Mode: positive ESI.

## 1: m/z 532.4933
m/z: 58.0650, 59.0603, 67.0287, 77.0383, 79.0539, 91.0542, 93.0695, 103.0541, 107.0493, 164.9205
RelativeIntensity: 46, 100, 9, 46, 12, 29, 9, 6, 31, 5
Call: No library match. No confident formula. Fragments with one fitting formula: 107.0493 C7H7O+, 103.0541 C8H7+, 93.0695 C7H9+, 91.0542 C7H7+, 79.0539 C6H7+, 77.0383 C6H5+, 67.0287 C3H3N2+, 59.0603 C2H7N2+, 58.0650 C3H8N+. Commonly read as 91.0542 (benzyl or tropylium), though other structures fit. Observed at 4.1 min.

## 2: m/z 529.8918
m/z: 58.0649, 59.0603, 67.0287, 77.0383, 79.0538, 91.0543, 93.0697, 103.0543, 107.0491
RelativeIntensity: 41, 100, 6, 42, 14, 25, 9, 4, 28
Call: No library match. No confident formula. Fragments with one fitting formula: 107.0491 C7H7O+, 93.0697 C7H9+, 91.0543 C7H7+, 79.0538 C6H7+, 77.0383 C6H5+, 67.0287 C3H3N2+, 59.0603 C2H7N2+, 58.0649 C3H8N+. Commonly read as 91.0543 (benzyl or tropylium), though other structures fit. Observed at 4.2 min.

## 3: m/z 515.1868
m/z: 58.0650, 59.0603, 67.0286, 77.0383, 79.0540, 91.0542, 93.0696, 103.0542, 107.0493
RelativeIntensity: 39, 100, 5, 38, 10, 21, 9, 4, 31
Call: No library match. Ranked ion formulas (unconfirmed): C22H31N2O12+, score 0.62. The first would be C22H30N2O12 as [M+H]+. Under C22H31N2O12+: assigned ions: 107.0493 C7H7O+, 103.0542 C8H7+, 93.0696 C7H9+, 91.0542 C7H7+, 79.0540 C6H7+, 77.0383 C6H5+, 67.0286 C3H3N2+, 59.0603 C2H7N2+, 58.0650 C3H8N+. Observed at 4.2 min.

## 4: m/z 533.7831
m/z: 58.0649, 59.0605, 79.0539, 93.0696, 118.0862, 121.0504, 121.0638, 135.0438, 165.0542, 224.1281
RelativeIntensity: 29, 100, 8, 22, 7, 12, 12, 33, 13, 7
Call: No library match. No confident formula. Fragments with one fitting formula: 118.0862 C5H12NO2+, 93.0696 C7H9+, 79.0539 C6H7+, 59.0605 C2H7N2+, 58.0649 C3H8N+. Observed at 4.2 min.

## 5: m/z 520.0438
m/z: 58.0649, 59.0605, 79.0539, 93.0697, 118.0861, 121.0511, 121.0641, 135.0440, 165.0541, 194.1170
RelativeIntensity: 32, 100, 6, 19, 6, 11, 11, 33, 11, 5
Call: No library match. No confident formula. Fragments with one fitting formula: 118.0861 C5H12NO2+, 93.0697 C7H9+, 79.0539 C6H7+, 59.0605 C2H7N2+, 58.0649 C3H8N+. Observed at 4.2 min.

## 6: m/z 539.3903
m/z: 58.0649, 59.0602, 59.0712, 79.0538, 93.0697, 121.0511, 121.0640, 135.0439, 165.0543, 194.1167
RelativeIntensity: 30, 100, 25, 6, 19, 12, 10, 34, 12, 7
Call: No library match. No confident formula. Fragments with one fitting formula: 93.0697 C7H9+, 79.0538 C6H7+, 59.0602 C2H7N2+, 58.0649 C3H8N+. Observed at 4.2 min.

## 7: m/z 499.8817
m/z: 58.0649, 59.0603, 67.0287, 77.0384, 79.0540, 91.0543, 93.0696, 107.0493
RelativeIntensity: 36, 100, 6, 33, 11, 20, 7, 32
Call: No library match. No confident formula. Fragments with one fitting formula: 107.0493 C7H7O+, 93.0696 C7H9+, 91.0543 C7H7+, 79.0540 C6H7+, 77.0384 C6H5+, 67.0287 C3H3N2+, 59.0603 C2H7N2+, 58.0649 C3H8N+. Commonly read as 91.0543 (benzyl or tropylium), though other structures fit. Observed at 4.2 min.

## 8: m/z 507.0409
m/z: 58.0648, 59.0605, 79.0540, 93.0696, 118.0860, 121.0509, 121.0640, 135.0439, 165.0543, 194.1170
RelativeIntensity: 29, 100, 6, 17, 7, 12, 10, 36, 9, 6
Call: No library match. No confident formula. Fragments with one fitting formula: 118.0860 C5H12NO2+, 93.0696 C7H9+, 79.0540 C6H7+, 59.0605 C2H7N2+, 58.0648 C3H8N+. Observed at 4.2 min.

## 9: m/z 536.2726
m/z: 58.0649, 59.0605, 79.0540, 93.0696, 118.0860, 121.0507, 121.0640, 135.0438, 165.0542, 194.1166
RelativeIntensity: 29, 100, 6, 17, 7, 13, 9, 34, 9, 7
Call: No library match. No confident formula. Fragments with one fitting formula: 118.0860 C5H12NO2+, 93.0696 C7H9+, 79.0540 C6H7+, 59.0605 C2H7N2+, 58.0649 C3H8N+. Observed at 4.2 min.

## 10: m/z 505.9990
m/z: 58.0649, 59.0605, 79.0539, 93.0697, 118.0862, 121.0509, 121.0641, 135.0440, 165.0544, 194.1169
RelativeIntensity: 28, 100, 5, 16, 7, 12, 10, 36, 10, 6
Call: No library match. No confident formula. Fragments with one fitting formula: 118.0862 C5H12NO2+, 93.0697 C7H9+, 79.0539 C6H7+, 59.0605 C2H7N2+, 58.0649 C3H8N+. Observed at 4.3 min.

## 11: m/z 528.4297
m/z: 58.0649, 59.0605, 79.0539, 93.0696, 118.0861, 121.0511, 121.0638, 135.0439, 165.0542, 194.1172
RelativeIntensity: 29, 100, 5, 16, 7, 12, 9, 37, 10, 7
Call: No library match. No confident formula. Fragments with one fitting formula: 118.0861 C5H12NO2+, 93.0696 C7H9+, 79.0539 C6H7+, 59.0605 C2H7N2+, 58.0649 C3H8N+. Observed at 4.3 min.

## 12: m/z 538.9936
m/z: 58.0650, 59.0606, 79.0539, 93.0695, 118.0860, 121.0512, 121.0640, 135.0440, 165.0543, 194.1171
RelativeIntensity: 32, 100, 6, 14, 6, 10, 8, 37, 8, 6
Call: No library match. No confident formula. Fragments with one fitting formula: 118.0860 C5H12NO2+, 93.0695 C7H9+, 79.0539 C6H7+, 59.0606 C2H7N2+, 58.0650 C3H8N+. Observed at 4.3 min.

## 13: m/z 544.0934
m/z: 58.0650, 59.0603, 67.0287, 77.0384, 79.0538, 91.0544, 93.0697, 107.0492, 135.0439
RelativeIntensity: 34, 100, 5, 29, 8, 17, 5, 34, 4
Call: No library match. No confident formula. Fragments with one fitting formula: 107.0492 C7H7O+, 91.0544 C7H7+, 77.0384 C6H5+, 59.0603 C2H7N2+, 58.0650 C3H8N+. Commonly read as 91.0544 (benzyl or tropylium), though other structures fit. Observed at 4.3 min.

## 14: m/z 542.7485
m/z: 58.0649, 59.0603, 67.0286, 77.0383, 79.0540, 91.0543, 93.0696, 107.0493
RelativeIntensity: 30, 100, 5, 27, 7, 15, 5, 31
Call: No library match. No confident formula. Fragments with one fitting formula: 107.0493 C7H7O+, 93.0696 C7H9+, 91.0543 C7H7+, 79.0540 C6H7+, 77.0383 C6H5+, 59.0603 C2H7N2+, 58.0649 C3H8N+. Observed at 4.3 min.

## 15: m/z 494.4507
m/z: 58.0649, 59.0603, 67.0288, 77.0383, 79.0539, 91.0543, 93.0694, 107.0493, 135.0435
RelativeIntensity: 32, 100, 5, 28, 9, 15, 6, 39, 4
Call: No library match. No confident formula. Fragments with one fitting formula: 107.0493 C7H7O+, 91.0543 C7H7+, 79.0539 C6H7+, 77.0383 C6H5+, 67.0288 C3H3N2+, 59.0603 C2H7N2+, 58.0649 C3H8N+. Observed at 4.4 min.

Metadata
Study organism: Water
Run details: material: drinking water passive sampler extract; method: pre-defined method, reversed-phase LC-HRMS
